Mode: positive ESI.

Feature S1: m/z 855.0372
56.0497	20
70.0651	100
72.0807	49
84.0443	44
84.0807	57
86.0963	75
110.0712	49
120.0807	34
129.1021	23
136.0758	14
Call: Fragments with one fitting formula: 110.0712 C5H8N3+, 86.0963 C5H12N+, 84.0807 C5H10N+, 84.0443 C4H6NO+, 72.0807 C4H10N+, 70.0651 C4H8N+, 56.0497 C3H6N+. Often a marker: 110.0712 (histidine immonium), 86.0963 (leucine or isoleucine immonium), 84.0807 (lysine or pipecolate immonium); isomers are possible. Retention 306 s.

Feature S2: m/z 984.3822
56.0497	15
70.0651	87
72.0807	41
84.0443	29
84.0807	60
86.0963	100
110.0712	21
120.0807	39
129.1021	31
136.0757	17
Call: Fragments with one fitting formula: 110.0712 C5H8N3+, 86.0963 C5H12N+, 84.0807 C5H10N+, 84.0443 C4H6NO+, 72.0807 C4H10N+, 70.0651 C4H8N+, 56.0497 C3H6N+. Often a marker: 110.0712 (histidine immonium), 86.0963 (leucine or isoleucine immonium), 84.0807 (lysine or pipecolate immonium); isomers are possible. Retention 306 s.

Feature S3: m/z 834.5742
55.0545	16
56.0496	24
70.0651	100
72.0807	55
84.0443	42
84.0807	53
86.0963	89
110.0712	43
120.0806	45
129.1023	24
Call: Fragments with one fitting formula: 110.0712 C5H8N3+, 86.0963 C5H12N+, 84.0807 C5H10N+, 84.0443 C4H6NO+, 72.0807 C4H10N+, 70.0651 C4H8N+, 56.0496 C3H6N+, 55.0545 C4H7+. Often a marker: 110.0712 (histidine immonium), 84.0807 (lysine or pipecolate immonium), 84.0443 (glutamate or glutamine fragment); isomers are possible. Retention 306 s.

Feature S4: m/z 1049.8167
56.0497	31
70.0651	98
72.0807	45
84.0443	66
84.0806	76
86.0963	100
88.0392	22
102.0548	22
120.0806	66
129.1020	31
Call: Fragments with one fitting formula: 102.0548 C4H8NO2+, 88.0392 C3H6NO2+, 86.0963 C5H12N+, 84.0806 C5H10N+, 84.0443 C4H6NO+, 72.0807 C4H10N+, 70.0651 C4H8N+, 56.0497 C3H6N+. Often a marker: 86.0963 (leucine or isoleucine immonium), 84.0806 (lysine or pipecolate immonium), 84.0443 (glutamate or glutamine fragment); isomers are possible. Retention 306 s.

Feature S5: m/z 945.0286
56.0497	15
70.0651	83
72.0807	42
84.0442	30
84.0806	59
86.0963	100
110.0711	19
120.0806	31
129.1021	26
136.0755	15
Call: Fragments with one fitting formula: 110.0711 C5H8N3+, 86.0963 C5H12N+, 84.0806 C5H10N+, 84.0442 C4H6NO+, 72.0807 C4H10N+, 70.0651 C4H8N+, 56.0497 C3H6N+. Often a marker: 110.0711 (histidine immonium), 86.0963 (leucine or isoleucine immonium), 84.0806 (lysine or pipecolate immonium); isomers are possible. Retention 306 s.

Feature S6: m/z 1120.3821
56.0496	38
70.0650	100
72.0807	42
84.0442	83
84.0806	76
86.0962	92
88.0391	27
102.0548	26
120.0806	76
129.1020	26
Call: Fragments with one fitting formula: 102.0548 C4H8NO2+, 88.0391 C3H6NO2+, 86.0962 C5H12N+, 84.0806 C5H10N+, 84.0442 C4H6NO+, 72.0807 C4H10N+, 70.0650 C4H8N+, 56.0496 C3H6N+. Often a marker: 86.0962 (leucine or isoleucine immonium), 84.0806 (lysine or pipecolate immonium), 84.0442 (glutamate or glutamine fragment); isomers are possible. Retention 307 s.

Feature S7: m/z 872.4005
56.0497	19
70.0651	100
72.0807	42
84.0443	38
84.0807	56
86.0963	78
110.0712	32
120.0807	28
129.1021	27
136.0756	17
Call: Fragments with one fitting formula: 110.0712 C5H8N3+, 86.0963 C5H12N+, 84.0807 C5H10N+, 84.0443 C4H6NO+, 72.0807 C4H10N+, 70.0651 C4H8N+, 56.0497 C3H6N+. Often a marker: 110.0712 (histidine immonium), 86.0963 (leucine or isoleucine immonium), 84.0807 (lysine or pipecolate immonium); isomers are possible. Retention 307 s.

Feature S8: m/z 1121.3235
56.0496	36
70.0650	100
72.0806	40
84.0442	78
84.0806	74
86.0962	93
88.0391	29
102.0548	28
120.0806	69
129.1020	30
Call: Fragments with one fitting formula: 102.0548 C4H8NO2+, 88.0391 C3H6NO2+, 86.0962 C5H12N+, 84.0806 C5H10N+, 84.0442 C4H6NO+, 72.0806 C4H10N+, 70.0650 C4H8N+, 56.0496 C3H6N+. Often a marker: 86.0962 (leucine or isoleucine immonium), 84.0806 (lysine or pipecolate immonium), 84.0442 (glutamate or glutamine fragment); isomers are possible. Retention 307 s.

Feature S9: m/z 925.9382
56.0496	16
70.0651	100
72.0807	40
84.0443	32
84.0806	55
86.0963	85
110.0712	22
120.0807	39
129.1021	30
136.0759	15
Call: Fragments with one fitting formula: 110.0712 C5H8N3+, 86.0963 C5H12N+, 84.0806 C5H10N+, 84.0443 C4H6NO+, 72.0807 C4H10N+, 70.0651 C4H8N+, 56.0496 C3H6N+. Often a marker: 110.0712 (histidine immonium), 86.0963 (leucine or isoleucine immonium), 84.0806 (lysine or pipecolate immonium); isomers are possible. Retention 307 s.

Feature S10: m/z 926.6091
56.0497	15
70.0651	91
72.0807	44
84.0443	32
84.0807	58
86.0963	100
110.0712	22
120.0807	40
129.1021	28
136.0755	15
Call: Fragments with one fitting formula: 110.0712 C5H8N3+, 86.0963 C5H12N+, 84.0807 C5H10N+, 84.0443 C4H6NO+, 72.0807 C4H10N+, 70.0651 C4H8N+, 56.0497 C3H6N+. Often a marker: 110.0712 (histidine immonium), 86.0963 (leucine or isoleucine immonium), 84.0807 (lysine or pipecolate immonium); isomers are possible. Retention 307 s.

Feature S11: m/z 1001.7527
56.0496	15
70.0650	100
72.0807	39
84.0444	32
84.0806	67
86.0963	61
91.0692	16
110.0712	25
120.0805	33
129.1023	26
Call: Fragments with one fitting formula: 110.0712 C5H8N3+, 86.0963 C5H12N+, 84.0806 C5H10N+, 84.0444 C4H6NO+, 72.0807 C4H10N+, 70.0650 C4H8N+, 56.0496 C3H6N+. Often a marker: 110.0712 (histidine immonium), 86.0963 (leucine or isoleucine immonium), 84.0806 (lysine or pipecolate immonium); isomers are possible. Retention 308 s.

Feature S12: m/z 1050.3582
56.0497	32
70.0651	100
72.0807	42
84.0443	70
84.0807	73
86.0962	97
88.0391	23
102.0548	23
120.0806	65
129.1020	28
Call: Fragments with one fitting formula: 102.0548 C4H8NO2+, 88.0391 C3H6NO2+, 86.0962 C5H12N+, 84.0807 C5H10N+, 84.0443 C4H6NO+, 72.0807 C4H10N+, 70.0651 C4H8N+, 56.0497 C3H6N+. Often a marker: 86.0962 (leucine or isoleucine immonium), 84.0807 (lysine or pipecolate immonium), 84.0443 (glutamate or glutamine fragment); isomers are possible. Retention 308 s.

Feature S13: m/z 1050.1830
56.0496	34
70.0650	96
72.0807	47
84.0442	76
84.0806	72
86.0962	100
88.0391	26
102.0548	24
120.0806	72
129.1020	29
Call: Fragments with one fitting formula: 102.0548 C4H8NO2+, 88.0391 C3H6NO2+, 86.0962 C5H12N+, 84.0806 C5H10N+, 84.0442 C4H6NO+, 72.0807 C4H10N+, 70.0650 C4H8N+, 56.0496 C3H6N+. Often a marker: 86.0962 (leucine or isoleucine immonium), 84.0806 (lysine or pipecolate immonium), 84.0442 (glutamate or glutamine fragment); isomers are possible. Retention 308 s.

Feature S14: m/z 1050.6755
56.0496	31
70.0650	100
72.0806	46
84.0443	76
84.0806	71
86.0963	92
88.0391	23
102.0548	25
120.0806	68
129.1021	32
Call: Fragments with one fitting formula: 102.0548 C4H8NO2+, 88.0391 C3H6NO2+, 86.0963 C5H12N+, 84.0806 C5H10N+, 84.0443 C4H6NO+, 72.0806 C4H10N+, 70.0650 C4H8N+, 56.0496 C3H6N+. Often a marker: 86.0963 (leucine or isoleucine immonium), 84.0806 (lysine or pipecolate immonium), 84.0443 (glutamate or glutamine fragment); isomers are possible. Retention 308 s.

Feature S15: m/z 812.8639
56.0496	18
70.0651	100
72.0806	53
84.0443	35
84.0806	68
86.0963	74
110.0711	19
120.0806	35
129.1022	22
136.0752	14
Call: Fragments with one fitting formula: 110.0711 C5H8N3+, 86.0963 C5H12N+, 84.0806 C5H10N+, 84.0443 C4H6NO+, 72.0806 C4H10N+, 70.0651 C4H8N+, 56.0496 C3H6N+. Often a marker: 110.0711 (histidine immonium), 84.0806 (lysine or pipecolate immonium), 84.0443 (glutamate or glutamine fragment); isomers are possible. Retention 308 s.

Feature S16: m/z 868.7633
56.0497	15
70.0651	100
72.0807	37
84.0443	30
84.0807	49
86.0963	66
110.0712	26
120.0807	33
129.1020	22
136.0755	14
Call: Fragments with one fitting formula: 110.0712 C5H8N3+, 86.0963 C5H12N+, 84.0807 C5H10N+, 84.0443 C4H6NO+, 72.0807 C4H10N+, 70.0651 C4H8N+, 56.0497 C3H6N+. Often a marker: 110.0712 (histidine immonium), 86.0963 (leucine or isoleucine immonium), 84.0807 (lysine or pipecolate immonium); isomers are possible. Retention 308 s.

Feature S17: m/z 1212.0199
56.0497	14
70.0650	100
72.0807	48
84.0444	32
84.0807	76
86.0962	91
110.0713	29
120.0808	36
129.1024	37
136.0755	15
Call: Fragments with one fitting formula: 110.0713 C5H8N3+, 86.0962 C5H12N+, 84.0807 C5H10N+, 84.0444 C4H6NO+, 72.0807 C4H10N+, 70.0650 C4H8N+, 56.0497 C3H6N+. Often a marker: 110.0713 (histidine immonium), 86.0962 (leucine or isoleucine immonium), 84.0807 (lysine or pipecolate immonium); isomers are possible. Retention 308 s.

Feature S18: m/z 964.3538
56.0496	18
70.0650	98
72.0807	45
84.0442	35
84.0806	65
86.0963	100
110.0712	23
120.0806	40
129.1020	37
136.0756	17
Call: Fragments with one fitting formula: 110.0712 C5H8N3+, 86.0963 C5H12N+, 84.0806 C5H10N+, 84.0442 C4H6NO+, 72.0807 C4H10N+, 70.0650 C4H8N+, 56.0496 C3H6N+. Often a marker: 110.0712 (histidine immonium), 86.0963 (leucine or isoleucine immonium), 84.0806 (lysine or pipecolate immonium); isomers are possible. Retention 309 s.

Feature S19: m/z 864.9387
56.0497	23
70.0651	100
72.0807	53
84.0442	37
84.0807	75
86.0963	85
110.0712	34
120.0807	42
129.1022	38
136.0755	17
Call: Fragments with one fitting formula: 110.0712 C5H8N3+, 86.0963 C5H12N+, 84.0807 C5H10N+, 84.0442 C4H6NO+, 72.0807 C4H10N+, 70.0651 C4H8N+, 56.0497 C3H6N+. Often a marker: 110.0712 (histidine immonium), 86.0963 (leucine or isoleucine immonium), 84.0807 (lysine or pipecolate immonium); isomers are possible. Retention 309 s.

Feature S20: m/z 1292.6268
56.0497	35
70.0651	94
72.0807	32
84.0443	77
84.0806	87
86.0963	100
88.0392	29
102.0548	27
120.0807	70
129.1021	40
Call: Fragments with one fitting formula: 102.0548 C4H8NO2+, 88.0392 C3H6NO2+, 86.0963 C5H12N+, 84.0806 C5H10N+, 84.0443 C4H6NO+, 72.0807 C4H10N+, 70.0651 C4H8N+, 56.0497 C3H6N+. Often a marker: 86.0963 (leucine or isoleucine immonium), 84.0806 (lysine or pipecolate immonium), 84.0443 (glutamate or glutamine fragment); isomers are possible. Retention 309 s.

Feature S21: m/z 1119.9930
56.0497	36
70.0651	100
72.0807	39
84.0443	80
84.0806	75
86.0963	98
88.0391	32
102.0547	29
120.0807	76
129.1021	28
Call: Fragments with one fitting formula: 102.0547 C4H8NO2+, 88.0391 C3H6NO2+, 86.0963 C5H12N+, 84.0806 C5H10N+, 84.0443 C4H6NO+, 72.0807 C4H10N+, 70.0651 C4H8N+, 56.0497 C3H6N+. Often a marker: 86.0963 (leucine or isoleucine immonium), 84.0806 (lysine or pipecolate immonium), 84.0443 (glutamate or glutamine fragment); isomers are possible. Retention 309 s.

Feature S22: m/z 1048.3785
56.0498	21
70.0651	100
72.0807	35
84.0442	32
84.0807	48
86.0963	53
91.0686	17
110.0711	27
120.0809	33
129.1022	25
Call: Fragments with one fitting formula: 110.0711 C5H8N3+, 86.0963 C5H12N+, 84.0807 C5H10N+, 84.0442 C4H6NO+, 72.0807 C4H10N+, 70.0651 C4H8N+, 56.0498 C3H6N+. Often a marker: 110.0711 (histidine immonium), 86.0963 (leucine or isoleucine immonium), 84.0807 (lysine or pipecolate immonium); isomers are possible. Retention 309 s.

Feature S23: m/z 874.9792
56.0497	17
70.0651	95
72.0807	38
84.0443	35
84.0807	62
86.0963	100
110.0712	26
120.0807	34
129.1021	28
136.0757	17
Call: Fragments with one fitting formula: 110.0712 C5H8N3+, 86.0963 C5H12N+, 84.0807 C5H10N+, 84.0443 C4H6NO+, 72.0807 C4H10N+, 70.0651 C4H8N+, 56.0497 C3H6N+. Often a marker: 110.0712 (histidine immonium), 86.0963 (leucine or isoleucine immonium), 84.0807 (lysine or pipecolate immonium); isomers are possible. Retention 310 s.

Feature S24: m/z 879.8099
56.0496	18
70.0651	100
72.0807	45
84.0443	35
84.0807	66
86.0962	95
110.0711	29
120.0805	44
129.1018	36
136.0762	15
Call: Fragments with one fitting formula: 110.0711 C5H8N3+, 86.0962 C5H12N+, 84.0807 C5H10N+, 84.0443 C4H6NO+, 72.0807 C4H10N+, 70.0651 C4H8N+, 56.0496 C3H6N+. Often a marker: 110.0711 (histidine immonium), 86.0962 (leucine or isoleucine immonium), 84.0807 (lysine or pipecolate immonium); isomers are possible. Retention 310 s.

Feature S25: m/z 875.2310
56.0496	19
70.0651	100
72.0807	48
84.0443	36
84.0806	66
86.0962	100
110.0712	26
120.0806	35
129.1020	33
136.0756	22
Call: Fragments with one fitting formula: 110.0712 C5H8N3+, 86.0962 C5H12N+, 84.0806 C5H10N+, 84.0443 C4H6NO+, 72.0807 C4H10N+, 70.0651 C4H8N+, 56.0496 C3H6N+. Often a marker: 110.0712 (histidine immonium), 86.0962 (leucine or isoleucine immonium), 84.0806 (lysine or pipecolate immonium); isomers are possible. Retention 310 s.

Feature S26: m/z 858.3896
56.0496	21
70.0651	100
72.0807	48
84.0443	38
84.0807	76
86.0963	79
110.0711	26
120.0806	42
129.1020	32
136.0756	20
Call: Fragments with one fitting formula: 110.0711 C5H8N3+, 86.0963 C5H12N+, 84.0807 C5H10N+, 84.0443 C4H6NO+, 72.0807 C4H10N+, 70.0651 C4H8N+, 56.0496 C3H6N+. Often a marker: 110.0711 (histidine immonium), 86.0963 (leucine or isoleucine immonium), 84.0807 (lysine or pipecolate immonium); isomers are possible. Retention 310 s.

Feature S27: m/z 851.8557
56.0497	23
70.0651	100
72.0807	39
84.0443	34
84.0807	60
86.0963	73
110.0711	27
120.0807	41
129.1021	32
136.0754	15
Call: Fragments with one fitting formula: 110.0711 C5H8N3+, 86.0963 C5H12N+, 84.0807 C5H10N+, 84.0443 C4H6NO+, 72.0807 C4H10N+, 70.0651 C4H8N+, 56.0497 C3H6N+. Often a marker: 110.0711 (histidine immonium), 86.0963 (leucine or isoleucine immonium), 84.0807 (lysine or pipecolate immonium); isomers are possible. Retention 310 s.

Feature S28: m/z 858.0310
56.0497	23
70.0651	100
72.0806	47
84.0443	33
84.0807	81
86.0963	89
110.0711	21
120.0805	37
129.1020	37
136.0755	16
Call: Fragments with one fitting formula: 110.0711 C5H8N3+, 86.0963 C5H12N+, 84.0807 C5H10N+, 84.0443 C4H6NO+, 72.0806 C4H10N+, 70.0651 C4H8N+, 56.0497 C3H6N+. Often a marker: 110.0711 (histidine immonium), 86.0963 (leucine or isoleucine immonium), 84.0807 (lysine or pipecolate immonium); isomers are possible. Retention 311 s.

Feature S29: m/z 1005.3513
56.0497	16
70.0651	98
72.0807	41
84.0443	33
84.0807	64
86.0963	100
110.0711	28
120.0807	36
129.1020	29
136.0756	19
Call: Fragments with one fitting formula: 110.0711 C5H8N3+, 86.0963 C5H12N+, 84.0807 C5H10N+, 84.0443 C4H6NO+, 72.0807 C4H10N+, 70.0651 C4H8N+, 56.0497 C3H6N+. Often a marker: 110.0711 (histidine immonium), 86.0963 (leucine or isoleucine immonium), 84.0807 (lysine or pipecolate immonium); isomers are possible. Retention 311 s.

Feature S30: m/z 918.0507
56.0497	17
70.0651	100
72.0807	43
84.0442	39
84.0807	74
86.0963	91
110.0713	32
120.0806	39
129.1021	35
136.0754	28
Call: Fragments with one fitting formula: 110.0713 C5H8N3+, 86.0963 C5H12N+, 84.0807 C5H10N+, 84.0442 C4H6NO+, 72.0807 C4H10N+, 70.0651 C4H8N+, 56.0497 C3H6N+. Often a marker: 110.0713 (histidine immonium), 86.0963 (leucine or isoleucine immonium), 84.0807 (lysine or pipecolate immonium); isomers are possible. Retention 311 s.

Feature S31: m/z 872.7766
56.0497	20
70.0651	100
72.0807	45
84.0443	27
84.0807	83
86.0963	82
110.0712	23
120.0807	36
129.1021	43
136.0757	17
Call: Fragments with one fitting formula: 110.0712 C5H8N3+, 86.0963 C5H12N+, 84.0807 C5H10N+, 84.0443 C4H6NO+, 72.0807 C4H10N+, 70.0651 C4H8N+, 56.0497 C3H6N+. Often a marker: 110.0712 (histidine immonium), 86.0963 (leucine or isoleucine immonium), 84.0807 (lysine or pipecolate immonium); isomers are possible. Retention 311 s.

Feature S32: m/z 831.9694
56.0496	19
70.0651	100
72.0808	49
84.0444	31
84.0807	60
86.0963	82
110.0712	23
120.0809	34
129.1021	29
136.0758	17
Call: Fragments with one fitting formula: 110.0712 C5H8N3+, 86.0963 C5H12N+, 84.0807 C5H10N+, 84.0444 C4H6NO+, 72.0808 C4H10N+, 70.0651 C4H8N+, 56.0496 C3H6N+. Often a marker: 110.0712 (histidine immonium), 84.0807 (lysine or pipecolate immonium), 84.0444 (glutamate or glutamine fragment); isomers are possible. Retention 311 s.

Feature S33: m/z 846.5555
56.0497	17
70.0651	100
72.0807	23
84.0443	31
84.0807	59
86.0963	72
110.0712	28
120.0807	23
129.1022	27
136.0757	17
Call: Fragments with one fitting formula: 110.0712 C5H8N3+, 86.0963 C5H12N+, 84.0807 C5H10N+, 84.0443 C4H6NO+, 72.0807 C4H10N+, 70.0651 C4H8N+, 56.0497 C3H6N+. Often a marker: 110.0712 (histidine immonium), 86.0963 (leucine or isoleucine immonium), 84.0807 (lysine or pipecolate immonium); isomers are possible. Retention 312 s.

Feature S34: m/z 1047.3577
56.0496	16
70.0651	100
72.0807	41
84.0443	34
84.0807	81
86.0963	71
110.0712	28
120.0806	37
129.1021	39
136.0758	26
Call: Fragments with one fitting formula: 110.0712 C5H8N3+, 86.0963 C5H12N+, 84.0807 C5H10N+, 84.0443 C4H6NO+, 72.0807 C4H10N+, 70.0651 C4H8N+, 56.0496 C3H6N+. Often a marker: 110.0712 (histidine immonium), 86.0963 (leucine or isoleucine immonium), 84.0807 (lysine or pipecolate immonium); isomers are possible. Retention 312 s.

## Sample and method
Organism: Mus musculus
Instrument: Q Exactive
Extract: 70% methanol
Genotype: Baat knockout
Material: feces
Dataset: BAAT knockout mouse metabolome
